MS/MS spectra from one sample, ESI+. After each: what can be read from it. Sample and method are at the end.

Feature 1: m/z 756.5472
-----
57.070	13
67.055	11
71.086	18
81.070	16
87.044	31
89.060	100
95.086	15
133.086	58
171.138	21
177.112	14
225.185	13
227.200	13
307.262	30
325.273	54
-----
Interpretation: Best ion formula, uncertain: C38H78NO13+. It comes off at 424 s.
Structure candidates for C38H74O13 [M+NH4]+, most likely first: CCCCCCC(O)CC=CCCCCCCCC(=O)OCCOCCOCCOCCOCCOCCOCCOCCOCCOCCO (in silico), p=0.11 | none of these, p=0.89

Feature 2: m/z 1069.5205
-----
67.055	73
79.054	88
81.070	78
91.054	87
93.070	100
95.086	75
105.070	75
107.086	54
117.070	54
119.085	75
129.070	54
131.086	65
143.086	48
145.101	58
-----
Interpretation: Best ion formula, uncertain: C51H82NaO22+. This ion alone may not settle the call. It comes off at 424 s.

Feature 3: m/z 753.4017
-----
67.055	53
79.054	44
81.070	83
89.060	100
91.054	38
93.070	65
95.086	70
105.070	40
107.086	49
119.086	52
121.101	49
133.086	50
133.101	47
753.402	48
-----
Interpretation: Small ions: 95.086 C7H11+, 89.060 C4H9O2+, 81.070 C6H9+. Tentative formulas, best first: C37H62NaO14+, score 0.21. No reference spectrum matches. It comes off at 424 s.

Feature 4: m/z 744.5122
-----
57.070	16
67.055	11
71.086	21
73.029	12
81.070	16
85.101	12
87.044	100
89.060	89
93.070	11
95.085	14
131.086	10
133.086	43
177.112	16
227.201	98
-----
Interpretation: C36H74NO14+; most likely C36H70O14 as [M+NH4]+. No structure assigned. This scan alone may not settle the call. It comes off at 424 s.
Structure candidates for C36H70O14 [M+NH4]+, most likely first: CCCCCCCCCCCC(=O)OCCOCCOCCOCCOCCOCCOCCOCCOCCOCCOCCOC(C)=O, p=0.41 | CCCCCCCCCCCC(=O)OCCOCCOCCOCCOCCOCCOCCOCCOCCOCCOCCC(=O)OC, p=0.03 | none of these, p=0.56

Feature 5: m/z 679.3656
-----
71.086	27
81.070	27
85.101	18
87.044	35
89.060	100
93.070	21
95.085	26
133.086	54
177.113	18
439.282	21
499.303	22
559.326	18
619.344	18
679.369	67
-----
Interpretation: Precursor loses C2H4O2 to 619.344, C6H12O6 to 499.303. Small ions: 89.060 C4H9O2+, 87.044 C4H7O2+, 81.070 C6H9+. Tentative formulas, best first: C34H56NaO12+, score 0.21. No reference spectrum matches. It comes off at 424 s.

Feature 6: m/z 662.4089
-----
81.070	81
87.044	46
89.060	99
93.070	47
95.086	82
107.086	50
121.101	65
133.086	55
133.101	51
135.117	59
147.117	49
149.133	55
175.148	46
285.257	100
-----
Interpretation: Small ions: 95.086 C7H11+, 89.060 C4H9O2+, 81.070 C6H9+. Tentative formulas, best first: C33H60NO12+, score 0.24. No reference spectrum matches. It comes off at 424 s.

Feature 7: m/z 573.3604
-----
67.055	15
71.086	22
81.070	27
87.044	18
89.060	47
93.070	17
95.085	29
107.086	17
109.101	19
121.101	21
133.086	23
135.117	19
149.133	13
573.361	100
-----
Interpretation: C28H54NaO10+; most likely C28H54O10 as [M+Na]+. No structure assigned. This scan alone may not settle the call. It comes off at 421 s.

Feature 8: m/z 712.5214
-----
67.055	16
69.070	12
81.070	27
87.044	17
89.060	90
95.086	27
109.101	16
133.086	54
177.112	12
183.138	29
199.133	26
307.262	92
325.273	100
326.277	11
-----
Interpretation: C36H74NO12+; most likely C36H70O12 as [M+NH4]+. No structure assigned. It comes off at 423 s.

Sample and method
Organism or sample type: Homo sapiens
MS platform: Q Exactive
Study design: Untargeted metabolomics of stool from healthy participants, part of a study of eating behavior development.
Method: C18 RP-UHPLC, Q Exactive, positive mode
Clinical group: healthy
Extract: ethanol-water (9:1)
Material: stool
Title: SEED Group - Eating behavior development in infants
